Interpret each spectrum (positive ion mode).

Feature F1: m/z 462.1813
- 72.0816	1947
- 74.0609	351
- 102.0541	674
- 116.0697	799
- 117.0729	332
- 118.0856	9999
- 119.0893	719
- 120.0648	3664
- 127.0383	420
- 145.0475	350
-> By mass alone: 120.0648 C4H10NO3+, 118.0856 C5H12NO2+, 116.0697 C5H10NO2+, 102.0541 C4H8NO2+, 72.0816 C4H10N+. Retention 0.3 min.

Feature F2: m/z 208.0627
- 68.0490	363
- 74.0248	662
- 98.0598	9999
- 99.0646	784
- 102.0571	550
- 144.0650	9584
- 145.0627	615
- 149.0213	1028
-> [M+H]+ of C7H13NO4S; best candidate, uncertain: N-Acetylmethionine sulfoxide, CC(=O)NC(CCS(C)=O)C(=O)O. Class: Carboxylic acids and derivatives. (p = 0.56). Retention 0.3 min.
Candidates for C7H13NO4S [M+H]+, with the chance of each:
  N-Acetylmethionine sulfoxide, CC(=O)NC(CCS(C)=O)C(=O)O (0.56)
  other (0.44)
Assigned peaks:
  74.0248 = C2H4NO2+
  98.0598 = C5H8NO+
  144.0650 = C6H10NO3+ (CH4OS lost)

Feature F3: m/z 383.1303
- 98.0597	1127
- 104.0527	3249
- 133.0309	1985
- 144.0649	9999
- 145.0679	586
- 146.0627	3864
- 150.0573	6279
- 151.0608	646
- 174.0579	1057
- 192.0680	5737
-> [2M+H]+ of C7H13NO3S, probably N-acetyl-dl-methionine, CSCCC(NC(C)=O)C(=O)O. Class: Carboxylic acids and derivatives. This ion alone may not settle the call. (p = 0.85). Retention 1.1 min.
Assigned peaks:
  98.0597 = C5H8NO+
  104.0527 = C4H10NS+
  133.0309 = C5H9O2S+ from *C(CCSC)C(=O)O
  144.0649 = C6H10NO3+ from *CCC(NC(C)=O)C(=O)O
  146.0627 = C6H12NOS+ from *C(CCSC)NC(C)=O
  150.0573 = C5H12NO2S+ from *NC(CCSC)C(=O)O
  174.0579 = C7H12NO2S+ from *C(=O)C(CCSC)NC(C)=O
  192.0680 = C7H14NO3S+

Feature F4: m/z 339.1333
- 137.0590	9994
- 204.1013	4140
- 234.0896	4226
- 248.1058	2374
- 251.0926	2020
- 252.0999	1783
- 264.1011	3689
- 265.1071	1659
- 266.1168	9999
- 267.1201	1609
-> Tentatively COc1cc(C2NC(C(=O)O)Cc3c2[nH]c2ccccc32)ccc1O or a related isomer (C19H18N2O4, [M+H]+). Class: Harmala alkaloids. (p = 0.52). Retention 3.7 min.
Candidates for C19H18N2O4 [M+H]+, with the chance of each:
  COc1cc(C2NC(C(=O)O)Cc3c2[nH]c2ccccc32)ccc1O (0.36)
  COc1ccc(C2NC(C(=O)O)Cc3c2[nH]c2ccccc32)cc1O (0.19)
  other (0.45)
Assigned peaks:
  137.0590 = C8H9O2+
  204.1013 = C12H14NO2+
  234.0896 = C16H12NO+
  248.1058 = C17H14NO+ (C2H5NO3 lost)
  252.0999 = C16H14NO2+ (C3H5NO2 lost)
  264.1011 = C17H14NO2+ (C2H5NO2 lost)
  266.1168 = C17H16NO2+ (C2H3NO2 lost)

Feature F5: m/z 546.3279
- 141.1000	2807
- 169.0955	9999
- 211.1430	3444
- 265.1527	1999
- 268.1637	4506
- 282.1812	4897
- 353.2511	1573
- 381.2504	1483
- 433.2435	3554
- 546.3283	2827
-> Tentatively CCC(C)C(N)C(=O)N1CCCC1C(=O)NC(C)C(=O)NC(C(=O)NC(Cc1ccccc1)C(=O)O)C(C)C or a related isomer (C28H43N5O6, [M+H]+). Class: Polypeptides. This scan alone may not settle the call. (p = 0.52). Retention 4.2 min.
Candidates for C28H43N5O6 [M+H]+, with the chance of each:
  CCC(C)C(N)C(=O)N1CCCC1C(=O)NC(C)C(=O)NC(C(=O)NC(Cc1ccccc1)C(=O)O)C(C)C (0.37)
  CC(C)CC(N)C(=O)N1CCCC1C(=O)NC(C)C(=O)NC(C(=O)NC(Cc1ccccc1)C(=O)O)C(C)C (in silico) (0.03)
  other (0.60)
Assigned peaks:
  211.1430 = C11H19N2O2+
  265.1527 = C14H21N2O3+
  268.1637 = C13H22N3O3+
  282.1812 = C14H24N3O3+
  546.3283 = C28H44N5O6+ (precursor)

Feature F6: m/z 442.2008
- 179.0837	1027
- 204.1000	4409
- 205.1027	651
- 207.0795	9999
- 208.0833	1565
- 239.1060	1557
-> Formula candidates: C20H32N3O6S+ 0.11. Retention 5.2 min.

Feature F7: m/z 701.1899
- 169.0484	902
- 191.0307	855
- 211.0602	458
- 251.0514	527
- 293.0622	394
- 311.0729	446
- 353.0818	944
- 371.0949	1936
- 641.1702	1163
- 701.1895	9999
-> Tentatively CC(=O)OCC1OC(OC2C(OC(C)=O)C(COC(C)=O)OC(OC(C)=O)C2OC(C)=O)C(OC(C)=O)C(OC(C)=O)C1OC(C)=O or a related isomer (C28H38O19, [M+Na]+). Class: Organooxygen compounds. (p = 0.52). Retention 5.8 min.
Candidates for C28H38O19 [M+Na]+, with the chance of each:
  Sucrose octaacetate, CC(=O)OCC1OC(OC2(COC(C)=O)OC(COC(C)=O)C(OC(C)=O)C2OC(C)=O)C(OC(C)=O)C(OC(C)=O)C1OC(C)=O (0.25)
  Cellobiose octaacetate, CC(=O)OCC1OC(OC2C(COC(C)=O)OC(OC(C)=O)C(OC(C)=O)C2OC(C)=O)C(OC(C)=O)C(OC(C)=O)C1OC(C)=O (0.17)
  CC(=O)OCC1OC(OC2C(OC(C)=O)C(COC(C)=O)OC(OC(C)=O)C2OC(C)=O)C(OC(C)=O)C(OC(C)=O)C1OC(C)=O (0.16)
  CC(=O)OCC1OC(OC2OC(COC(C)=O)C(OC(C)=O)C(OC(C)=O)C2OC(C)=O)C(OC(C)=O)C(OC(C)=O)C1OC(C)=O (0.11)
  Beta-gentiobiose octaacetate, CC(=O)OCC1OC(OCC2OC(OC(C)=O)C(OC(C)=O)C(OC(C)=O)C2OC(C)=O)C(OC(C)=O)C(OC(C)=O)C1OC(C)=O (0.07)
  other (0.24)
Assigned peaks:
  169.0484 = C8H9O4+
  191.0307 = C8H8NaO4+
  211.0602 = C10H11O5+
  251.0514 = C10H12NaO6+
  701.1895 = C28H38NaO19+ (precursor)

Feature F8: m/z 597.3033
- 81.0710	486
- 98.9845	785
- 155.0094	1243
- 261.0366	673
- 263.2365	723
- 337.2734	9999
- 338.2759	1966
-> A weak lead: LPI 18:2, C27H49O12P, [M+H]+. (p = 0.66). Retention 6.6 min.
Assigned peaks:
  81.0710 = C6H9+
  98.9845 = H4O4P+
  155.0094 = C3H8O5P+
  263.2365 = C18H31O+
  337.2734 = C21H37O3+

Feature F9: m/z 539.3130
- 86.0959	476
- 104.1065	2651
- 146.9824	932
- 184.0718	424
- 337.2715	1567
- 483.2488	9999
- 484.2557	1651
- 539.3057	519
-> Mass differences fit C4H8 to 483.2488. Formula candidates: C32H44KN4O+ 0.61. Top candidate: [M+K]+ of C32H44N4O. If C32H44KN4O+: main product ions: 483.2488 C28H36KN4O+, 104.1065 C5H14NO+, 86.0959 C5H12N+. Retention 6.8 min.

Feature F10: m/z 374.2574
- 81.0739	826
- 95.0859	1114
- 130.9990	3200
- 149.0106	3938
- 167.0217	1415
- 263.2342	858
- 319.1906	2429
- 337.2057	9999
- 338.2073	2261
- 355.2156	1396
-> By mass alone: 95.0859 C7H11+. Retention 8.2 min.

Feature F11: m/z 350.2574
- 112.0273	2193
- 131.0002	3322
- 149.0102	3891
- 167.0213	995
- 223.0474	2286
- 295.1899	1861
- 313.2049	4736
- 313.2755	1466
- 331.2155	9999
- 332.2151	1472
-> No annotation. Retention 8.4 min.

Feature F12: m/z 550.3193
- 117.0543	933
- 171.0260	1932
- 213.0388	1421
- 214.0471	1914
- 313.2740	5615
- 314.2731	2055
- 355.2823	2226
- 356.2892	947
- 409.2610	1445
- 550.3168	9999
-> By mass alone: 117.0543 C5H9O3+. Retention 8.6 min.

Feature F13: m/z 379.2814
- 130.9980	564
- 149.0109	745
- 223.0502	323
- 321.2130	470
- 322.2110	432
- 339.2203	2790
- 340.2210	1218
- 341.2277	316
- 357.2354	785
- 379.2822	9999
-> The ion is C21H40NaO4+. This ion alone may not settle the call. Retention 8.6 min.

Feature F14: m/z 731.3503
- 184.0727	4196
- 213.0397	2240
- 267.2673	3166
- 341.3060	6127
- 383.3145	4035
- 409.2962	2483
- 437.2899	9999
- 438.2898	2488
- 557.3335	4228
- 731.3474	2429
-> Unknown. Retention 8.8 min.

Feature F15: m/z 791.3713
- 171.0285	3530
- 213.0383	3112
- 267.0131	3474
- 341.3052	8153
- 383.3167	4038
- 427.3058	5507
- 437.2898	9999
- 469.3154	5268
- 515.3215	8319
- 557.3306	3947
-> Tentatively CCCCCCCCCCCCCCCCCC(=O)OCC(COC(=O)C(OC(C)=O)C(OC(C)=O)C(=O)O)OC(=O)C(OC(C)=O)C(OC(C)=O)C(=O)O or a related isomer (C37H58O18, [M+H]+). Class: Carboxylic acids and derivatives. (p = 0.56). Retention 9.1 min.
Candidates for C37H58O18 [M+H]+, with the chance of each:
  CCCCCCCCCCCCCCCCCC(=O)OCC(COC(=O)C(OC(C)=O)C(OC(C)=O)C(=O)O)OC(=O)C(OC(C)=O)C(OC(C)=O)C(=O)O (0.56)
  other (0.44)
Assigned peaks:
  171.0285 = C7H7O5+
  213.0383 = C9H9O6+
  267.0131 = C11H7O8+
  341.3052 = C21H41O3+
  383.3167 = C23H43O4+
  427.3058 = C24H43O6+
  437.2898 = C25H41O6+
  469.3154 = C26H45O7+
  515.3215 = C27H47O9+
  557.3306 = C29H49O10+

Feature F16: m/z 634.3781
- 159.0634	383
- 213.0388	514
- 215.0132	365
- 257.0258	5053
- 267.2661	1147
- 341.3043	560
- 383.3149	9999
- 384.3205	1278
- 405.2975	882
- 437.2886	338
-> C31H56NO12+; most likely C31H52O12 as [M+NH4]+. No structure assigned. (p = 0.82). Retention 9.5 min.
Candidates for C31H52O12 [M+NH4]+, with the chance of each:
  CCCCCCCCCCCCCCCCCC(=O)OCC(COC(=O)C(OC(C)=O)C(OC(C)=O)C(=O)O)OC(C)=O (0.45)
  CCCCCCCCCCCCCCCCCC(=O)OCC(COC(C)=O)OC(=O)C(OC(C)=O)C(OC(C)=O)C(=O)O (in silico) (0.03)
  other (0.52)
Assigned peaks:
  213.0388 = C9H9O6+
  267.2661 = C18H35O+
  341.3043 = C21H41O3+
  383.3149 = C23H43O4+
  405.2975 = C25H41O4+

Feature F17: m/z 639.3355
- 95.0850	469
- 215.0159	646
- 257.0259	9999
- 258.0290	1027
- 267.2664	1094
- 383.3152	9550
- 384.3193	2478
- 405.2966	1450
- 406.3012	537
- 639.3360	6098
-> Tentatively CCCCCCCCCCCCCCCCCC(=O)OCC(COC(=O)C(OC(C)=O)C(OC(C)=O)C(=O)O)OC(C)=O or a related isomer (C31H52O12, [M+Na]+). Class: Carboxylic acids and derivatives. (p = 0.63). Retention 9.5 min.
Candidates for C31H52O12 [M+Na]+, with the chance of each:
  CCCCCCCCCCCCCCCCCC(=O)OCC(COC(=O)C(OC(C)=O)C(OC(C)=O)C(=O)O)OC(C)=O (0.63)
  CCCCCCCCCCCCCCCCCC(=O)OCC(COC(C)=O)OC(=O)C(OC(C)=O)C(OC(C)=O)C(=O)O (in silico) (0.03)
  other (0.34)
Assigned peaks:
  95.0850 = C7H11+
  215.0159 = C6H8NaO7+
  257.0259 = C8H10NaO8+
  267.2664 = C18H35O+
  639.3360 = C31H52NaO12+ (precursor)

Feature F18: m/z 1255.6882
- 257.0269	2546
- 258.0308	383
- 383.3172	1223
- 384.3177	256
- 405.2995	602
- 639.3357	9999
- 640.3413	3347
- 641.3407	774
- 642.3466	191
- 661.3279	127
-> Tentative composition C62H104NaO24+. This ion alone may not settle the call. Some main peaks are unassigned, so the spectrum may be mixed. Retention 9.5 min.

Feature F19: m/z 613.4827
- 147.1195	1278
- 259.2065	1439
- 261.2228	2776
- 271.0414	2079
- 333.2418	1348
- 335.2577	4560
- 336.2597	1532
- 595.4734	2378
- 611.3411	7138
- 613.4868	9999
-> Mass differences fit H2O to 595.4734. Retention 9.6 min.

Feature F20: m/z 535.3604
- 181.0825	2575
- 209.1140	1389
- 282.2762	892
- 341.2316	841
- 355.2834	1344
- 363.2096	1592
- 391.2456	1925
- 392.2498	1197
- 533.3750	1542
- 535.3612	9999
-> Tentative composition C29H52NaO7+. Retention 9.6 min.
Assigned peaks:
  181.0825 = C8H14NaO3+
  209.1140 = C10H18NaO3+
  391.2456 = C21H36NaO5+
  535.3612 = C29H52NaO7+ (precursor)

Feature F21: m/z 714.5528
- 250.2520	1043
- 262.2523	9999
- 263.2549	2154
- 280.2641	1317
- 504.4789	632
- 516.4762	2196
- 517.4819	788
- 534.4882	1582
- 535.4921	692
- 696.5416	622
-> A weak lead: HexCer 34:2;O3, C40H75NO9, [M+H]+. (p = 0.53). Retention 9.9 min.
Assigned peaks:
  250.2520 = C17H32N+
  262.2523 = C18H32N+
  280.2641 = C18H34NO+
  504.4789 = C33H62NO2+
  516.4762 = C34H62NO2+
  534.4882 = C34H64NO3+
  696.5416 = C40H74NO8+ (H2O lost)

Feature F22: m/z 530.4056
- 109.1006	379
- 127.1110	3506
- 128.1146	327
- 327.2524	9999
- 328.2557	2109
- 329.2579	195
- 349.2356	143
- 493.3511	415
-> C29H56NO7+; most likely C29H52O7 as [M+NH4]+. No structure assigned. Class: Glycerolipids. (p = 0.96). Retention 10.3 min.
Assigned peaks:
  127.1110 = C8H15O+
  327.2524 = C19H35O4+

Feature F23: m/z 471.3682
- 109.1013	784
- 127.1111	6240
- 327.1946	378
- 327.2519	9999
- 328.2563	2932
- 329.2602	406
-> Tentative composition C27H51O6+. Retention 10.3 min.
Assigned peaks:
  109.1013 = C8H13+
  127.1111 = C8H15O+
  327.2519 = C19H35O4+

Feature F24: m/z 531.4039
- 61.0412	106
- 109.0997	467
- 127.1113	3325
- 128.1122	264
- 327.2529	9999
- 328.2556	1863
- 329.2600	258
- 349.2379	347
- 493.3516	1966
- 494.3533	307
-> Tentative composition C29H56NO7+. Retention 10.3 min.

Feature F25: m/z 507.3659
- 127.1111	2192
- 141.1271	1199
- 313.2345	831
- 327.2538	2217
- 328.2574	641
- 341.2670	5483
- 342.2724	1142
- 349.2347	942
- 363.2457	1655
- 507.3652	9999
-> Tentative composition C28H52NaO6+. Retention 10.5 min.
Assigned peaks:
  127.1111 = C8H15O+
  141.1271 = C9H17O+
  327.2538 = C19H35O4+
  349.2347 = C19H34NaO4+
  507.3652 = C28H52NaO6+ (precursor)

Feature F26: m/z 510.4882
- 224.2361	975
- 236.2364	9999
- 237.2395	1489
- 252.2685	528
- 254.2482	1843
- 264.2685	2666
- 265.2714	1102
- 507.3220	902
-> A weak lead: Cer 32:1;O2, C32H63NO3, [M+H]+. (p = 0.60). Retention 10.8 min.
Assigned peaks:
  224.2361 = C15H30N+
  236.2364 = C16H30N+
  252.2685 = C17H34N+
  254.2482 = C16H32NO+
  264.2685 = C18H34N+

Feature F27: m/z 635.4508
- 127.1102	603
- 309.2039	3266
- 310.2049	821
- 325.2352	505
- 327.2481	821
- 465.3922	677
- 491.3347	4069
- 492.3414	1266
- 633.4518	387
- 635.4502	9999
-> Tentative composition C35H64NaO8+. Retention 10.8 min.
Assigned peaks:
  127.1102 = C8H15O+
  327.2481 = C17H36NaO4+
  491.3347 = C27H48NaO6+
  635.4502 = C35H64NaO8+ (precursor)

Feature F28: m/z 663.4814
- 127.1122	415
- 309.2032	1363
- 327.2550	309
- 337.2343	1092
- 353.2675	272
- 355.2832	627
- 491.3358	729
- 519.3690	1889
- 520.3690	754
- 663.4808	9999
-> C37H68NaO8+; most likely C37H68O8 as [M+Na]+. No structure assigned. (p = 0.93). Retention 11.2 min.
Assigned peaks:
  127.1122 = C8H15O+
  491.3358 = C27H48NaO6+
  663.4808 = C37H68NaO8+ (precursor)

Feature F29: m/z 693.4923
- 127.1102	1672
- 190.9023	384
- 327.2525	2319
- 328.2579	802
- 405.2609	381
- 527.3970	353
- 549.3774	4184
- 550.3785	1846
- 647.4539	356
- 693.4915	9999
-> [M+Na]+ of C38H70O9; best candidate, uncertain: CCCCCCCC(=O)OCC(COCC(COC(=O)CCCCCCC)OC(=O)CCCCCCC)OC(=O)CCCCCCC. Class: Glycerolipids. (p = 0.60). Retention 11.3 min.
Candidates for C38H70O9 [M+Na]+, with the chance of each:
  CCCCCCCC(=O)OCC(COCC(COC(=O)CCCCCCC)OC(=O)CCCCCCC)OC(=O)CCCCCCC (0.60)
  CCCCCCCC(=O)OCC(O)CC(CCCCCC)C(=O)OC(COC(=O)CCCCCCC)COC(=O)CCCCCCC (0.06)
  other (0.34)
Assigned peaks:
  127.1102 = C8H15O+
  327.2525 = C19H35O4+
  405.2609 = C22H38NaO5+
  549.3774 = C30H54NaO7+
  693.4915 = C38H70NaO9+ (precursor)

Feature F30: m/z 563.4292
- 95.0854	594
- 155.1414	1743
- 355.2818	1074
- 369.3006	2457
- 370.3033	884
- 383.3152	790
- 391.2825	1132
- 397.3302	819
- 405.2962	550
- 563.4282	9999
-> C32H60NaO6+; most likely C32H60O6 as [M+Na]+. No structure assigned. Class: Glycerolipids. (p = 0.97). Retention 11.4 min.
Assigned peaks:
  95.0854 = C7H11+
  155.1414 = C10H19O+
  369.3006 = C22H41O4+
  383.3152 = C23H43O4+
  391.2825 = C22H40NaO4+
  405.2962 = C23H42NaO4+
  563.4282 = C32H60NaO6+ (precursor)

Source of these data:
Source given for the study: food fermentation metagenome
Acquired on: maXis
Study design: Untargeted metabolomics survey of fermented liquids, beverages and infant formulas from the Global FoodOmics project, extracted with ethanol. The runs cover many different food types with no treatment design; blanks and standard mixes are included.
Preparation in this study: Standard ethanol extraction; C18 reversed-phase UHPLC, Bruker maXis Impact QTOF, positive polarity LC-MS/MS.
This injection: method: C18 RP-UHPLC, positive polarity, maXis Impact; extract: ethanol; food category: Infant_formula_NFS; material: neocate Jr. Chocolate
Dataset: GFOP - Food - Plate18 fermentedLQ
